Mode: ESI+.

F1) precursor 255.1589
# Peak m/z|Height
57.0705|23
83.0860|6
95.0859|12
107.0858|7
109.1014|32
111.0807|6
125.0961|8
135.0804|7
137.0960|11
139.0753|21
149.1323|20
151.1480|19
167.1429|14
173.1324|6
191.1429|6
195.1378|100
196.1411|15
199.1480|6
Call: Likely formula C14H22O4 ([M+H]+, ion C14H23O4+). (p = 0.89). Retention 374 s.
Assigned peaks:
- m/z 195.1378 C12H19O2+
- m/z 191.1429 C13H19O+
- m/z 167.1429 C11H19O+
- m/z 151.1480 C11H19+
- m/z 149.1323 C11H17+
- m/z 139.0753 C8H11O2+
- m/z 137.0960 C9H13O+
- m/z 135.0804 C9H11O+
- m/z 125.0961 C8H13O+
- m/z 111.0807 C7H11O+
- m/z 109.1014 C8H13+
- m/z 107.0858 C8H11+
- m/z 95.0859 C7H11+
- m/z 83.0860 C6H11+
- m/z 57.0705 C4H9+

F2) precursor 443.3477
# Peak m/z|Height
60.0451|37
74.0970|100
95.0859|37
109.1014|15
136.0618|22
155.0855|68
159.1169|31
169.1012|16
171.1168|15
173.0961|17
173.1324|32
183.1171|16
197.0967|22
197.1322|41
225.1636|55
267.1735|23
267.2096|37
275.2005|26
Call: Best ion formula, uncertain: C24H47N2O5+. Another ion of the same compound would help confirm this. (p = 0.54). Retention 375 s.
Assigned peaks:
- m/z 225.1636 C17H21+
- m/z 197.1322 C15H17+
- m/z 197.0967 C14H13O+
- m/z 183.1171 C14H15+
- m/z 173.0961 C12H13O+
- m/z 169.1012 C13H13+
- m/z 155.0855 C12H11+
- m/z 109.1014 C8H13+
- m/z 95.0859 C7H11+
- m/z 74.0970 C4H12N+
- m/z 60.0451 C2H6NO+

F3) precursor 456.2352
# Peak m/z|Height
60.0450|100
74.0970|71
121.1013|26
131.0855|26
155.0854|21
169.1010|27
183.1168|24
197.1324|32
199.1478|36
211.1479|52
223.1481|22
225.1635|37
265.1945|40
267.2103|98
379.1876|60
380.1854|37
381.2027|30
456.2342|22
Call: Best ion formula, uncertain: C24H35NNaO6+. Another ion of the same compound would help confirm this. (p = 0.67). Retention 375 s.
Assigned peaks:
- m/z 456.2342 precursor
- m/z 379.1876 C22H28NaO4+
- m/z 267.2103 C20H27+
- m/z 265.1945 C20H25+
- m/z 225.1635 C17H21+
- m/z 223.1481 C17H19+
- m/z 211.1479 C16H19+
- m/z 199.1478 C15H19+
- m/z 197.1324 C15H17+
- m/z 183.1168 C14H15+
- m/z 169.1010 C13H13+
- m/z 155.0854 C12H11+
- m/z 74.0970 C4H12N+
- m/z 60.0450 C2H6NO+

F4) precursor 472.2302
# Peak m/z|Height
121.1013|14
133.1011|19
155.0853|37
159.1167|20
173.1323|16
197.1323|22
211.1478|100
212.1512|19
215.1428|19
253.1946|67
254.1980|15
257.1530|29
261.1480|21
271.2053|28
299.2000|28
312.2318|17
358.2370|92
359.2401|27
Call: By mass alone: 155.0853 C12H11+. No formula scored well. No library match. Retention 375 s.

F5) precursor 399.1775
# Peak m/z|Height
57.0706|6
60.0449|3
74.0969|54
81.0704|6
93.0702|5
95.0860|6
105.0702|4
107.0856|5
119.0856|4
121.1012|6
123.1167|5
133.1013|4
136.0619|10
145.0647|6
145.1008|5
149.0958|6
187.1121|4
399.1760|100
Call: Likely formula C21H28O6 ([M+Na]+, ion C21H28NaO6+). Retention 376 s.

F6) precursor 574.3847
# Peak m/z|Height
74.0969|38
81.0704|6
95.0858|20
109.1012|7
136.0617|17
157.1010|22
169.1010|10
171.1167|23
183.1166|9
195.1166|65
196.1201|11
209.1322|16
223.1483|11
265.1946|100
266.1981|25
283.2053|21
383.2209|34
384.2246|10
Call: Best ion formula, uncertain: C28H58NNaO7P+. This spectrum alone may not be enough to confirm it. (p = 0.61). Retention 376 s.
Assigned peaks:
- m/z 283.2053 C20H27O+
- m/z 265.1946 C20H25+
- m/z 223.1483 C17H19+
- m/z 209.1322 C16H17+
- m/z 195.1166 C15H15+
- m/z 183.1166 C14H15+
- m/z 169.1010 C13H13+
- m/z 109.1012 C8H13+
- m/z 95.0858 C7H11+
- m/z 81.0704 C6H9+
- m/z 74.0969 C4H12N+
Ranked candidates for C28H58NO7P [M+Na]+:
- 13% CC(C)CCCCCCCCCCCCCC(C)CC(=O)OCC(O)COP(=O)([O-])OCC[N+](C)(C)C
- 5% CCCCCCCCCCCCCCCCOC(C)(C)C(COP(=O)([O-])OCC[N+](C)(C)C)OC(C)=O
- 82% not listed

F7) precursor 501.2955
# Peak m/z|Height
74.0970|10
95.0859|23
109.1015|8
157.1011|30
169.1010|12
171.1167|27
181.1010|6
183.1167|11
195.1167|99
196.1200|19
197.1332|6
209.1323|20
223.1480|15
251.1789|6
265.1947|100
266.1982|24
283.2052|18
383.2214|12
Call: Best ion formula, uncertain: C28H41N2O6+. Another ion of the same compound would help confirm this. (p = 0.80). Retention 377 s.
Assigned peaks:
- m/z 383.2214 C24H31O4+
- m/z 283.2052 C20H27O+
- m/z 265.1947 C20H25+
- m/z 251.1789 C19H23+
- m/z 223.1480 C17H19+
- m/z 209.1323 C16H17+
- m/z 197.1332 C15H17+
- m/z 195.1167 C15H15+
- m/z 183.1167 C14H15+
- m/z 181.1010 C14H13+
- m/z 169.1010 C13H13+
- m/z 109.1015 C8H13+
- m/z 95.0859 C7H11+
- m/z 74.0970 C4H12N+

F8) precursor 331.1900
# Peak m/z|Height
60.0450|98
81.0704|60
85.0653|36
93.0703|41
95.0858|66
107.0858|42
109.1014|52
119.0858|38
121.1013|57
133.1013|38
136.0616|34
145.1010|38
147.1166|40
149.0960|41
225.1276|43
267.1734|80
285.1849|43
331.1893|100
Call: The ion is C20H27O4+. (p = 0.98). Retention 377 s.
Assigned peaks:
- m/z 331.1893 precursor
- m/z 285.1849 C19H25O2+
- m/z 225.1276 C16H17O+
- m/z 149.0960 C10H13O+
- m/z 119.0858 C9H11+
- m/z 109.1014 C8H13+
- m/z 107.0858 C8H11+
- m/z 95.0858 C7H11+
- m/z 93.0703 C7H9+
- m/z 85.0653 C5H9O+
- m/z 81.0704 C6H9+

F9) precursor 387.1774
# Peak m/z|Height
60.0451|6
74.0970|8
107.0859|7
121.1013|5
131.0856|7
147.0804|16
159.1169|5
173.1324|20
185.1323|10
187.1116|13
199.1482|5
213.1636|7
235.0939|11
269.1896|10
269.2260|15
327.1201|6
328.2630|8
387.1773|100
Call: Likely formula C20H28O6 ([M+Na]+, ion C20H28NaO6+). (p = 0.70). Retention 377 s.
Assigned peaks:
- m/z 387.1773 precursor
- m/z 327.1201 C17H20NaO5+
- m/z 269.1896 C19H25O+
- m/z 235.0939 C11H16NaO4+
- m/z 213.1636 C16H21+
- m/z 199.1482 C15H19+
- m/z 187.1116 C13H15O+
- m/z 185.1323 C14H17+
- m/z 147.0804 C10H11O+
- m/z 107.0859 C8H11+

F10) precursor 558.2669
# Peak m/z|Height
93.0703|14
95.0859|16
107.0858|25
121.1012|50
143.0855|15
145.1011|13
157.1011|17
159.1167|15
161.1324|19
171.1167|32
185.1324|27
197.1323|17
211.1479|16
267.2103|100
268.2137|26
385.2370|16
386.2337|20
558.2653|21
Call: By mass alone: 161.1324 C12H17+, 143.0855 C11H11+, 107.0858 C8H11+, 95.0859 C7H11+, 93.0703 C7H9+. Candidate ion formulas, none certain: C28H41NNaO9+ 0.27. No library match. Retention 378 s.

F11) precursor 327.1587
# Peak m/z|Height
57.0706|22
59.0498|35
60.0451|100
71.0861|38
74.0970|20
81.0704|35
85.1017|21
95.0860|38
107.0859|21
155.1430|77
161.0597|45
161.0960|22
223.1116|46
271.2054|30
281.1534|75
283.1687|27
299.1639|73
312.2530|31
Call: The ion is C20H23O4+. (p = 0.91). Retention 378 s.
Assigned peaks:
- m/z 299.1639 C19H23O3+
- m/z 283.1687 C19H23O2+
- m/z 281.1534 C19H21O2+
- m/z 223.1116 C16H15O+
- m/z 161.0960 C11H13O+
- m/z 161.0597 C10H9O2+
- m/z 107.0859 C8H11+
- m/z 95.0860 C7H11+
- m/z 85.1017 C6H13+
- m/z 81.0704 C6H9+
- m/z 71.0861 C5H11+
- m/z 59.0498 C3H7O+
- m/z 57.0706 C4H9+
Ranked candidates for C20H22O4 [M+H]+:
- 7% Cc1cc(=O)c(C)c2c3c1CC1C4CC(C)C(CC2)(C(=O)O4)C31O
- 7% Cc1c2c3c(cc(=O)c1C)CCC14C(=O)OC(CC1C)C(C2)C34O
- 86% not listed

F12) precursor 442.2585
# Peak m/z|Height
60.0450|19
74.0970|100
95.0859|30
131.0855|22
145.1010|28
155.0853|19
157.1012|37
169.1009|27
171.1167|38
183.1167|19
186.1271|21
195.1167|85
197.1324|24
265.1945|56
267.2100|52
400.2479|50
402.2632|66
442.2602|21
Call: Best ion formula, uncertain: C26H36NO5+. (p = 0.52). Retention 379 s.
Assigned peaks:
- m/z 442.2602 precursor
- m/z 400.2479 C24H34NO4+
- m/z 265.1945 C20H25+
- m/z 197.1324 C15H17+
- m/z 195.1167 C15H15+
- m/z 186.1271 C13H16N+
- m/z 183.1167 C14H15+
- m/z 169.1009 C13H13+
- m/z 155.0853 C12H11+
- m/z 95.0859 C7H11+
- m/z 74.0970 C4H12N+
- m/z 60.0450 C2H6NO+

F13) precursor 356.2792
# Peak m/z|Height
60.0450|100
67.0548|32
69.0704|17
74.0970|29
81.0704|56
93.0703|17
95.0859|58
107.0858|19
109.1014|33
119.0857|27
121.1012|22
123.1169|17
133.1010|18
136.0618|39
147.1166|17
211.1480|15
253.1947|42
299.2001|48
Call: Best ion formula, uncertain: C20H38NO4+. (p = 0.84). Retention 380 s.
Assigned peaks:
- m/z 253.1947 C19H25+
- m/z 119.0857 C9H11+
- m/z 109.1014 C8H13+
- m/z 107.0858 C8H11+
- m/z 95.0859 C7H11+
- m/z 93.0703 C7H9+
- m/z 81.0704 C6H9+
- m/z 74.0970 C4H12N+
- m/z 69.0704 C5H9+
- m/z 67.0548 C5H7+
- m/z 60.0450 C2H6NO+

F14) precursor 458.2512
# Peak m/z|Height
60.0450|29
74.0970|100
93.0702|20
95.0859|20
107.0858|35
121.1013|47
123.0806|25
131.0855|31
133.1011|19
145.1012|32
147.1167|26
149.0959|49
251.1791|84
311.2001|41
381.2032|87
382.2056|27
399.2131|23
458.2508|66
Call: By mass alone: 149.0959 C10H13O+, 123.0806 C8H11O+, 107.0858 C8H11+, 95.0859 C7H11+, 93.0702 C7H9+, 74.0970 C4H12N+. Candidate ion formulas, none certain: C24H37NNaO6+ 0.19. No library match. Retention 381 s.

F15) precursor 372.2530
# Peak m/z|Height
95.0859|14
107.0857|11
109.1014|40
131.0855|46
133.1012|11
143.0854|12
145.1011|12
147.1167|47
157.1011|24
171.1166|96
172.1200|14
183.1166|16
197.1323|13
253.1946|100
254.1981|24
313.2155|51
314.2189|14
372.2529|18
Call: Best ion formula, uncertain: C23H34NO3+. (p = 0.85). Retention 382 s.
Assigned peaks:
- m/z 372.2529 precursor
- m/z 253.1946 C19H25+
- m/z 197.1323 C15H17+
- m/z 183.1166 C14H15+
- m/z 143.0854 C11H11+
- m/z 109.1014 C8H13+
- m/z 107.0857 C8H11+
- m/z 95.0859 C7H11+

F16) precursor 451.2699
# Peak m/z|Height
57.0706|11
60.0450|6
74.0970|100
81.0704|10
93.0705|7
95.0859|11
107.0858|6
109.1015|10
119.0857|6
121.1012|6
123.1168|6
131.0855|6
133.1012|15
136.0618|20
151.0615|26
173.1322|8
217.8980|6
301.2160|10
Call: By mass alone: 151.0615 C6H7N4O+, 119.0857 C9H11+, 109.1015 C8H13+, 107.0858 C8H11+, 95.0859 C7H11+, 81.0704 C6H9+, 74.0970 C4H12N+. No formula scored well. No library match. Retention 382 s.

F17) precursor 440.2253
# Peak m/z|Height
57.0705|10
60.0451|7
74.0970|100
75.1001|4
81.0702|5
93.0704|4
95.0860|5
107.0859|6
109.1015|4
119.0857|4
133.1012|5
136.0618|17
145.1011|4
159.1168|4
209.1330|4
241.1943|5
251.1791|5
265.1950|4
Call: By mass alone: 107.0859 C8H11+, 95.0860 C7H11+, 81.0702 C6H9+, 74.0970 C4H12N+. No formula scored well. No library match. Retention 382 s.

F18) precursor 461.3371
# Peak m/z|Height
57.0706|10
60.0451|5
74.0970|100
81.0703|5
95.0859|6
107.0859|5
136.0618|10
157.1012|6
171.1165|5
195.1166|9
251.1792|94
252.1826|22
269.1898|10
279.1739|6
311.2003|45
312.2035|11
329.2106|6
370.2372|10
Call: By mass alone: 95.0859 C7H11+, 81.0703 C6H9+. No formula scored well. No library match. Retention 383 s.

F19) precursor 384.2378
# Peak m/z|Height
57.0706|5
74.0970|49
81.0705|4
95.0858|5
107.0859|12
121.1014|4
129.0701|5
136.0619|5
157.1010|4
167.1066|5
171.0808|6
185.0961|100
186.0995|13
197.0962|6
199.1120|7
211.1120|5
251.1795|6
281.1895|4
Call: The ion is C20H34NO6+. A better scan would help confirm this. (p = 0.95). Retention 387 s.
Assigned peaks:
- m/z 251.1795 C19H23+
- m/z 211.1120 C15H15O+
- m/z 199.1120 C14H15O+
- m/z 197.0962 C14H13O+
- m/z 185.0961 C13H13O+
- m/z 171.0808 C12H11O+
- m/z 167.1066 C10H15O2+
- m/z 129.0701 C10H9+
- m/z 107.0859 C8H11+
- m/z 95.0858 C7H11+
- m/z 81.0705 C6H9+
- m/z 57.0706 C4H9+

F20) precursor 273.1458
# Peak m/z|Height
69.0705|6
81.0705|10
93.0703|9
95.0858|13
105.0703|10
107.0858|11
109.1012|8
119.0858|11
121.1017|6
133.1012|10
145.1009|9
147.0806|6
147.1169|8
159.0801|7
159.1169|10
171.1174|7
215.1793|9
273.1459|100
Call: Best ion formula, uncertain: C13H17N6O+. This spectrum alone may not be enough to confirm it. (p = 0.63). Retention 387 s.
Assigned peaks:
- m/z 273.1459 precursor
- m/z 119.0858 C9H11+
- m/z 109.1012 C8H13+
- m/z 107.0858 C8H11+
- m/z 105.0703 C8H9+
- m/z 95.0858 C7H11+
- m/z 93.0703 C7H9+
- m/z 81.0705 C6H9+
- m/z 69.0705 C5H9+
Ranked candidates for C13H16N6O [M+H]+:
- 39% 6-morpholin-4-yl-2-N-phenyl-1,3,5-triazine-2,4-diamine, Nc1nc(Nc2ccccc2)nc(N2CCOCC2)n1
- 61% not listed

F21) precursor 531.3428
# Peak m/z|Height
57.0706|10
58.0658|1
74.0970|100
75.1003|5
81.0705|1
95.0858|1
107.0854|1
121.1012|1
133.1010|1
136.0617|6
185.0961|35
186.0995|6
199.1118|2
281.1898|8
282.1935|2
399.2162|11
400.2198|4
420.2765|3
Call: Best ion formula, uncertain: C33H48NaO4+. Another ion of the same compound would help confirm this. Some main peaks are unassigned, so the spectrum may be mixed. Retention 387 s.

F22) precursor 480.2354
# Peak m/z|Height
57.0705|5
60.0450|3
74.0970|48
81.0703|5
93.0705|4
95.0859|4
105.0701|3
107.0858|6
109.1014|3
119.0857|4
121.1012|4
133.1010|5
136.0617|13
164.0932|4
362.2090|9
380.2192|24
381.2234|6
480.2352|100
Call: Best ion formula, uncertain: C26H35NNaO6+. Another ion of the same compound would help confirm this. (p = 0.80). Retention 388 s.
Assigned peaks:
- m/z 480.2352 precursor
- m/z 380.2192 C22H31NNaO3+
- m/z 362.2090 C22H29NNaO2+
- m/z 119.0857 C9H11+
- m/z 109.1014 C8H13+
- m/z 107.0858 C8H11+
- m/z 105.0701 C8H9+
- m/z 95.0859 C7H11+
- m/z 93.0705 C7H9+
- m/z 81.0703 C6H9+
- m/z 74.0970 C4H12N+
- m/z 60.0450 C2H6NO+
- m/z 57.0705 C4H9+

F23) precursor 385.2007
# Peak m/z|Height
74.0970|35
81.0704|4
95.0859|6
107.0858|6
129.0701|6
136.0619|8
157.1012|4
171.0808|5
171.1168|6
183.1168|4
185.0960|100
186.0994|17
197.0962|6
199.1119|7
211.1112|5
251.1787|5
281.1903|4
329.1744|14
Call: Likely formula C23H28O5 ([M+H]+, ion C23H29O5+). (p = 0.76). Retention 388 s.
Assigned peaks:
- m/z 329.1744 C20H25O4+
- m/z 281.1903 C20H25O+
- m/z 211.1112 C15H15O+
- m/z 199.1119 C14H15O+
- m/z 197.0962 C14H13O+
- m/z 185.0960 C13H13O+
- m/z 183.1168 C14H15+
- m/z 171.0808 C12H11O+
- m/z 129.0701 C10H9+
- m/z 107.0858 C8H11+
- m/z 95.0859 C7H11+

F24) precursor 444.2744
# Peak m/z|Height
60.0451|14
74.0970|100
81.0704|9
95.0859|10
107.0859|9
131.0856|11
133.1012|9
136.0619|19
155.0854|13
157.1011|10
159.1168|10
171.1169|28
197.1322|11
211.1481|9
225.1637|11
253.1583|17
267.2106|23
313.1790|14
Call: Best ion formula, uncertain: C26H38NO5+. (p = 0.79). Retention 389 s.
Assigned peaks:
- m/z 267.2106 C20H27+
- m/z 253.1583 C18H21O+
- m/z 225.1637 C17H21+
- m/z 211.1481 C16H19+
- m/z 197.1322 C15H17+
- m/z 155.0854 C12H11+
- m/z 107.0859 C8H11+
- m/z 95.0859 C7H11+
- m/z 81.0704 C6H9+
- m/z 74.0970 C4H12N+
- m/z 60.0451 C2H6NO+

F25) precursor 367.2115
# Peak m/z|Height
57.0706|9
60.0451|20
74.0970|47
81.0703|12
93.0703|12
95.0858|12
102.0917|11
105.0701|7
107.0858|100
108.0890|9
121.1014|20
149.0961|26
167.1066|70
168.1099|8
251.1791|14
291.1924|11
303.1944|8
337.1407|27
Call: Likely formula C20H30O6 ([M+H]+, ion C20H31O6+). (p = 0.89). Retention 389 s.
Assigned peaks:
- m/z 251.1791 C19H23+
- m/z 167.1066 C10H15O2+
- m/z 149.0961 C10H13O+
- m/z 107.0858 C8H11+
- m/z 105.0701 C8H9+
- m/z 95.0858 C7H11+
- m/z 93.0703 C7H9+
- m/z 81.0703 C6H9+
- m/z 57.0706 C4H9+

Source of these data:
Source given for the study: environmental samples
Mass spectrometer: Q Exactive HF
Preparation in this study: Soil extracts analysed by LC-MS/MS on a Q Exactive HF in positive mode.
Method: positive mode LC-MS/MS, Q Exactive HF
Material: forest soil
Setting: forest
Title: Tuebingen Forest Soil Meta-Metabolome
Tags: Soil, Meta-Metabolome
